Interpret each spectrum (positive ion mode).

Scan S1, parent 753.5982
[244.1327,20] C15H18NO2+;[246.1504,11];[259.2423,10] C19H31+;[276.2687,100] C19H34N+;[277.2662,9];[290.1413,21] C19H18N2O+•;[300.2882,14] C18H38NO2+;[316.1166,9] C17H18NO5+;[336.1451,29] C17H22NO6+;[558.5240,11] C37H68NO2+
Tentatively the lipid HexCer 37:4;O2 (C43H77NO8, [M+NH4]+). Eluted at 554 s.

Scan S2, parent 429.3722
[95.0867,14];[135.1172,17] C10H15+;[157.1006,13] C12H13+;[159.1160,16] C12H15+;[173.1330,11] C13H17+;[175.1122,34] C12H15O+;[393.3514,12] C29H45+;[411.3636,32] C29H47O+;[412.3636,11];[429.3719,100] C29H49O2+ precursor
Ion C29H49O2+, likely [M+H]+ of C29H48O2; structure open. Eluted at 518 s.
Ranked candidates for C29H48O2 [M+H]+: 6alpha-hydroxystigmast-4-en-3-one, CCC(CCC(C)C1CCC2C3CC(O)C4=CC(=O)CCC4(C)C3CCC12C)C(C)C 0.06; CCC(CCC(C)C1CCC2C3C(=O)C=C4CC(O)CCC4(C)C3CCC12C)C(C)C 0.05; other 0.89

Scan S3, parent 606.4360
[190.1224,16] C12H16NO+;[217.1233,39];[235.1343,31] C17H17N+•;[258.1486,44] C16H20NO2+;[276.1595,100] C16H22NO3+;[277.1638,17];[322.1650,49] C17H24NO5+;[336.1798,49] C18H26NO5+;[434.2888,38] C25H40NO5+;[606.4346,22] C35H60NO7+ precursor
Best ion formula, uncertain: C35H60NO7+. This scan alone may not settle the call. Eluted at 511 s.

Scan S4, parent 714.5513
[233.2265,4] C17H29+;[250.2526,12] C17H32N+;[262.2526,100] C18H32N+;[263.2557,18];[272.2578,5] C16H34NO2+;[280.2637,13] C18H34NO+;[516.4781,9] C34H62NO2+;[517.4834,4];[534.4907,7];[610.4659,4]
Tentatively the lipid HexCer 34:2;O3 (C40H75NO9, [M+H]+). Eluted at 516 s.

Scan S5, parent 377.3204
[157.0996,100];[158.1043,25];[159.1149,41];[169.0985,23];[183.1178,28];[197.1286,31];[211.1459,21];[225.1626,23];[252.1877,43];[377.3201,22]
Best ion formula, uncertain: C28H41+. Much of the strong signal is not assigned to this ion. Eluted at 534 s.

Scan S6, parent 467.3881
[107.0852,50] C8H11+;[109.1009,49] C8H13+;[121.1013,62] C9H13+;[135.1180,55];[147.1164,51] C11H15+;[161.1321,48] C12H17+;[175.1492,55];[189.1634,100] C14H21+;[201.1635,47] C15H21+;[203.1782,77]
Ion C32H51O2+, likely [M+H]+ of C32H50O2; structure open. Likely class: Prenol lipids. Eluted at 540 s.

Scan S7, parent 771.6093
[182.0776,48];[228.0865,100] C10H14NO5+;[322.2019,43] C18H28NO4+;[340.2097,80];[442.2808,36] C23H40NO7+;[452.3350,71] C26H46NO5+;[470.3470,42] C26H48NO6+;[512.3575,48] C28H50NO7+;[554.4061,55] C31H56NO7+;[666.5291,100] C39H72NO7+
Ion C43H83N2O9+, likely [M+NH4]+ of C43H79NO9; structure open. Eluted at 554 s.

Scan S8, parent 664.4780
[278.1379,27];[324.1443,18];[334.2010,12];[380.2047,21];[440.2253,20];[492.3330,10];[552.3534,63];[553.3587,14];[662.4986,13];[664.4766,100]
Tentative formulas, best first: C38H66NO8+ (84% of fragment height). If right, neutral C38H65NO8, [M+H]+. Under C38H66NO8+: assigned ions: 552.3534 C30H50NO8+, 492.3330 C28H46NO6+, 440.2253 C22H34NO8+, 380.2047 C20H30NO6+, 334.2010 C19H28NO4+, 324.1443 C16H22NO6+, 278.1379 C15H20NO4+. Eluted at 544 s.

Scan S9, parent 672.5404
[167.0689,7];[181.0484,7];[185.0834,8];[193.0537,8];[195.0657,19] C10H11O4+;[211.0605,5] C10H11O5+;[213.0763,100] C10H13O5+;[214.0826,11];[235.0617,9];[253.0735,6]
Best ion formula, uncertain: C38H74NO8+. Eluted at 559 s.

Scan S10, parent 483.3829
[135.1165,8] C10H15+;[149.0959,9] C10H13O+;[177.1632,7] C13H21+;[189.1636,8] C14H21+;[191.1788,5] C14H23+;[233.1897,9] C16H25O+;[277.1794,7] C17H25O3+;[287.2366,15] C20H31O+;[423.3619,6] C30H47O+;[483.3824,100] C32H51O3+ precursor
Tentatively CC(=O)OC1CCC2(C)C(CCC3(C)C2C(=O)C=C2C4C(C)C(C)CCC4(C)CCC23C)C1(C)C or a related isomer (C32H50O3, [M+H]+). Eluted at 527 s.
Ranked candidates for C32H50O3 [M+H]+: CC(=O)OC1CCC2(C)C(CCC3(C)C2C(=O)C=C2C4C(C)C(C)CCC4(C)CCC23C)C1(C)C 0.17; CC(=O)OC1CCC2(C)C(CCC3(C)C2C(=O)C=C2C4CC(C)(C)CCC4(C)CCC23C)C1(C)C 0.09; CC(=O)OC1CCC2(C)C3=CC(=O)C4C5CC(C)(C)CCC5(C)CCC4(C)C3(C)CCC2C1(C)C 0.04; CC(=O)OC1CCC2(C)C(CCC3(C)C2C(=O)C=C2C4C(C(C)C)CCC4(C)CCC23C)C1(C)C 0.04; other 0.66

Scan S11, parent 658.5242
[169.0494,28] C8H9O4+;[179.0731,9];[195.0652,42] C10H11O4+;[197.0816,18] C10H13O4+;[221.0458,48];[223.0600,26] C11H11O5+;[239.0553,37] C11H11O6+;[241.0710,100] C11H13O6+;[242.0729,9];[297.1383,28]
Best ion formula, uncertain: C37H72NO8+. Eluted at 550 s.

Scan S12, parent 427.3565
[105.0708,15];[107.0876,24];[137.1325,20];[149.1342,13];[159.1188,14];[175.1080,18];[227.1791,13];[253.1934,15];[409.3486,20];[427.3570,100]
The ion is C29H47O2+. Eluted at 510 s.

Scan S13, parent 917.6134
[415.1756,100] C23H27O7+;[416.1773,24];[471.2375,82] C27H35O7+;[472.2402,24];[527.3002,86] C31H43O7+;[528.3034,29];[563.2265,20] C32H35O9+;[581.2383,23] C32H37O10+;[619.2908,17] C36H43O9+;[675.3528,14] C40H51O9+
Tentatively CC(C)(C)c1cc(CCC(=O)OCC(CO)(COC(=O)CCc2cc(C(C)(C)C)c(O)c(C(C)(C)C)c2)COC(=O)CCc2cc(C(C)(C)C)c(O)c(C(C)(C)C)c2)cc(C(C)(C)C)c1O (C56H84O10, [M+H]+). This scan alone may not settle the call. Eluted at 523 s.
Ranked candidates for C56H84O10 [M+H]+: CC(C)(C)c1cc(CCC(=O)OCC(CO)(COC(=O)CCc2cc(C(C)(C)C)c(O)c(C(C)(C)C)c2)COC(=O)CCc2cc(C(C)(C)C)c(O)c(C(C)(C)C)c2)cc(C(C)(C)C)c1O 0.68; other 0.32

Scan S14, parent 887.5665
[531.2394,12] C33H31N4O3+;[549.2480,9] C33H33N4O4+;[559.2330,10] C34H31N4O4+;[591.2598,100] C35H35N4O5+;[592.2631,37];[608.2628,15] C35H36N4O6+•;[609.2699,48] C35H37N4O6+;[610.2737,17];[869.5561,8] C55H73N4O5+;[887.5674,17] C55H75N4O6+ precursor
Best ion formula, uncertain: C55H75N4O6+. Another ion of the same compound would help confirm this. Eluted at 508 s.

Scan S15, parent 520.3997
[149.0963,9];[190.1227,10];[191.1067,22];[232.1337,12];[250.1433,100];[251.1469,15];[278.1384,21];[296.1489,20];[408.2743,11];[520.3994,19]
Tentative formulas, best first: C31H54NO5+ (79% of fragment height). Under C31H54NO5+: main product ions: 408.2743 C23H38NO5+, 296.1489 C15H22NO5+, 278.1384 C15H20NO4+, 250.1433 C14H20NO3+, 232.1337 C14H18NO2+, 191.1067 C12H15O2+, 190.1227 C12H16NO+, 149.0963 C10H13O+. Eluted at 524 s.

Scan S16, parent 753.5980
[161.0938,9];[208.1334,23] C12H18NO2+;[250.1453,100] C17H18N2+•;[251.1513,19];[253.1069,11] C13H17O5+;[276.2676,20] C19H34N+;[294.1335,24] C15H20NO5+;[312.1445,11] C15H22NO6+;[750.5340,13];[751.5214,11]
Tentatively the lipid HexCer 37:4;O2 (C43H77NO8, [M+NH4]+). Eluted at 562 s.

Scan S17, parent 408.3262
[109.0994,2];[188.1069,10] C12H14NO+;[189.1097,2];[226.1585,5] C16H20N+;[268.1693,7] C18H22NO+;[269.1731,3];[350.2860,5];[366.3130,4];[390.3147,2] C28H40N+;[408.3255,100] C28H42NO+ precursor
Best ion formula, uncertain: C28H42NO+. This scan alone may not settle the call. Eluted at 533 s.
Ranked candidates for C28H41NO [M+H]+: Cc1cccc(C)c1NC(=O)C1(C)CCCC2(C)C3=C(CCC12)CC(C(C)C)CC3 0.24; Cc1ccc(NC(=O)C2(C)CCCC3(C)C4CCC(C(C)C)CC4=CCC23)c(C)c1 0.03; other 0.73

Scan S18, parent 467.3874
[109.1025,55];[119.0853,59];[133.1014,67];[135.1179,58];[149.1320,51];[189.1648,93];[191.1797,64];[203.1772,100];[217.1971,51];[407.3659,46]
The ion is C32H51O2+. This scan alone may not settle the call. Eluted at 537 s.

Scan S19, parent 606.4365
[190.1226,17] C12H16NO+;[217.1219,31] C14H17O2+;[235.1330,32] C14H19O3+;[258.1491,57] C16H20NO2+;[276.1589,100] C16H22NO3+;[277.1611,21];[322.1640,36] C17H24NO5+;[336.1804,45] C18H26NO5+;[434.2912,29] C25H40NO5+;[606.4356,21] C35H60NO7+ precursor
Best ion formula, uncertain: C35H60NO7+. This scan alone may not settle the call. Eluted at 513 s.

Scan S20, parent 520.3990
[190.1221,12] C12H16NO+;[191.1068,22] C12H15O2+;[232.1318,13] C14H18NO2+;[250.1438,100] C14H20NO3+;[251.1467,14];[278.1378,22] C15H20NO4+;[296.1484,21] C15H22NO5+;[408.2735,11] C23H38NO5+;[505.3644,10];[520.3994,30] C31H54NO5+ precursor
Best ion formula, uncertain: C31H54NO5+. Another ion of the same compound would help confirm this. Eluted at 522 s.

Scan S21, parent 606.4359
[192.0653,7] C10H10NO3+;[217.1222,5] C14H17O2+;[258.1498,6] C16H20NO2+;[276.1591,36] C16H22NO3+;[277.1639,6];[304.1545,28] C17H22NO4+;[322.1644,100] C17H24NO5+;[323.1686,20];[434.2901,19] C25H40NO5+;[546.4167,6] C33H56NO5+
Best ion formula, uncertain: C35H60NO7+. This scan alone may not settle the call. Eluted at 518 s.

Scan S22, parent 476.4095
[151.0758,26] C9H11O2+;[165.0547,18] C9H9O3+;[167.0703,100] C9H11O3+;[168.0737,11];[193.0862,17] C11H13O3+;[203.1062,12] C13H15O2+;[207.1015,24] C12H15O3+;[221.1166,13] C13H17O3+;[431.3521,39] C28H47O3+;[432.3557,12]
Best ion formula, uncertain: C30H54NO3+. This scan alone may not settle the call. Eluted at 552 s.

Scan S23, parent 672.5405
[167.0701,4] C9H11O3+;[177.0549,4] C10H9O3+;[185.0789,4];[193.0506,18];[195.0643,13] C10H11O4+;[211.0600,15] C10H11O5+;[213.0757,100] C10H13O5+;[214.0793,9];[231.0872,6] C10H15O6+;[343.2133,4]
Best ion formula, uncertain: C38H74NO8+. Eluted at 560 s.

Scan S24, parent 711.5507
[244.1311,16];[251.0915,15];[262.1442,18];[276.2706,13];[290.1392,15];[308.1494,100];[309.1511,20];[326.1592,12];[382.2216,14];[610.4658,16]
Tentative formulas, best first: C40H75N2O8+ (95% of fragment height). Eluted at 526 s.

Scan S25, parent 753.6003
[250.1418,80];[251.1479,33];[276.2725,35];[277.2693,21];[294.1338,100] C15H20NO5+;[295.1414,29] C15H21NO5+•;[300.2889,25] C18H38NO2+;[312.1400,27];[750.5173,20];[751.5369,21]
Tentatively the lipid HexCer 37:4;O2 (C43H77NO8, [M+NH4]+). This scan alone may not settle the call. Eluted at 560 s.

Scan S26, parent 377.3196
[157.1001,45] C12H13+;[183.1165,35] C14H15+;[199.1458,29];[211.1476,46] C16H19+;[225.1647,43] C17H21+;[237.1666,61];[251.1799,69] C19H23+;[252.1873,100] C19H24+•;[253.1929,61];[377.3231,30] C28H41+ precursor
Best ion formula, uncertain: C28H41+. Eluted at 536 s.
Ranked candidates: CC(C)C(C)C=CC(C)C1CC=C2C3=C(CCC21C)C1(C)CCC(O)CC1=CC3 as [M+H-H2O]+ 0.08; CC(C)C(C)C=CC(C)C1CCC2C3=CC=C4C=CCCC4(C)C3=CCC21C as [M+H]+ 0.07; other 0.85

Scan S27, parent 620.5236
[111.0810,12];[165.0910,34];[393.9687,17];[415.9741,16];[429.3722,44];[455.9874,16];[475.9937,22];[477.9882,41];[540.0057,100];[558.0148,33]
Best ion formula, uncertain: C38H70NO5+. Much of the strong signal is not assigned to this ion. Eluted at 537 s.

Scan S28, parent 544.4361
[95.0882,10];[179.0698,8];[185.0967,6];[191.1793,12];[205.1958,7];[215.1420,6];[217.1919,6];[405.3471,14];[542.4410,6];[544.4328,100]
Best ion formula, uncertain: C34H58NO4+. Eluted at 519 s.

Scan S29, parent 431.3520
[151.0763,38];[165.0538,22] C9H9O3+;[165.0922,15];[167.0701,100] C9H11O3+;[179.0707,12] C10H11O3+;[189.0915,14] C12H13O2+;[193.0844,20];[203.1058,17] C13H15O2+;[207.0985,22];[221.1177,12] C13H17O3+
Ion C28H47O3+, likely [M+H]+ of C28H46O3; structure open. Eluted at 551 s.
Ranked candidates for C28H46O3 [M+H]+: CC1=C(C)C2=C(CCC(C)(CCCC(C)CCCC(C)CCCC(C)C)O2)C(=O)C1=O 0.11; CC(=CCC1=C(O)C(C)=C(C)C(=O)C1=O)CCCC(C)CCCC(C)CCCC(C)C 0.06; Cc1c(O)cc2c(c1C)OC(C)(CCCC(C)CCCC(C)CCCC(C)C)CC2=O 0.05; Cc1c(O)cc2c(c1C=O)OC(C)(CCCC(C)CCCC(C)CCCC(C)C)CC2 0.03; other 0.75

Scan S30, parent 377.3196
[157.1005,57] C12H13+;[183.1172,40] C14H15+;[197.1315,26] C15H17+;[199.1477,32] C15H19+;[211.1485,41] C16H19+;[225.1647,24] C17H21+;[237.1629,75] C18H21+;[251.1788,57] C19H23+;[252.1863,100] C19H24+•;[253.1943,51] C19H25+
Best ion formula, uncertain: C28H41+. Eluted at 538 s.
Ranked candidates: CC(C)C(C)C=CC(C)C1CC=C2C3=C(CCC21C)C1(C)CCC(O)CC1=CC3 as [M+H-H2O]+ 0.08; CC(C)C(C)C=CC(C)C1CCC2C3=CC=C4C=CCCC4(C)C3=CCC21C as [M+H]+ 0.07; other 0.85

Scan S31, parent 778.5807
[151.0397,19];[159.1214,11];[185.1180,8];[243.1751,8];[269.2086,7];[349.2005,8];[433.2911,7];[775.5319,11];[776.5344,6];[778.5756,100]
Best ion formula, uncertain: C43H81NNaO9+. This scan alone may not settle the call. Eluted at 558 s.

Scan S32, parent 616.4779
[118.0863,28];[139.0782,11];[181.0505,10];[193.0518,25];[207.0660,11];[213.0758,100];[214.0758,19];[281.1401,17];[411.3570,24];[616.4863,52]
Likely siloxane background ion. This scan alone may not settle the call. Eluted at 520 s.

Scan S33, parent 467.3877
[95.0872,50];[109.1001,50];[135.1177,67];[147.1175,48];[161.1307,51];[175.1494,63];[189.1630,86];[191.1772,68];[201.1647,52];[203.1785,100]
The ion is C32H51O2+. This scan alone may not settle the call. Eluted at 541 s.

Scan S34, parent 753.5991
[155.1040,5];[208.1327,22] C12H18NO2+;[250.1440,100] C14H20NO3+;[251.1485,7];[276.2664,12];[294.1325,22] C15H20NO5+;[312.1424,9] C15H22NO6+;[341.2401,5];[750.5308,13];[751.5444,5]
Tentatively the lipid HexCer 37:4;O2 (C43H77NO8, [M+NH4]+). Eluted at 561 s.

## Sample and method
Species: Atta texana
Acquired on: maXis
Method: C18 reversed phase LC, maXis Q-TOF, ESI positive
Material: fungus garden
Setting: fungus garden layer C
Extract: dichloromethane-methanol (2:1)
Study: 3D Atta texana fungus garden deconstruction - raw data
